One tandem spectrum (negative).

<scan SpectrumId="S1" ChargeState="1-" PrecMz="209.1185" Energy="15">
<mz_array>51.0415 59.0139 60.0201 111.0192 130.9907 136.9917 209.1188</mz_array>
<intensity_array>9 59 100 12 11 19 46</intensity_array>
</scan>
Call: Tentatively Jasmonic acid, CCC=CCC1C(=O)CCC1CC(=O)O (C12H18O3, [M-H]-). This scan alone may not settle the call. Estimated probability 0.50. Elutes at 914 s.
Peak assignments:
59.0139 C2H3O2-
209.1188 C12H17O3- (precursor)
Candidates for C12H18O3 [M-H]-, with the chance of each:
Jasmonic acid, CCC=CCC1C(=O)CCC1CC(=O)O, p=0.50
Vibralactone D, CC(C)=CCC12CC(COC1=O)CC2O, p=0.03
something else, p=0.47

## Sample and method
Species named by the depositors: Oryza sativa Japonica Group
Sample metadata: organism: Oryza sativa Japonica Group; tissue: Dedifferentiated Cellular calli; genotype: wild-type; dev stage: Dedifferentiated cell; cultivar: Nipponbare
Data set: The hormonome datasets from callus culture of rice (Oryza sativa).
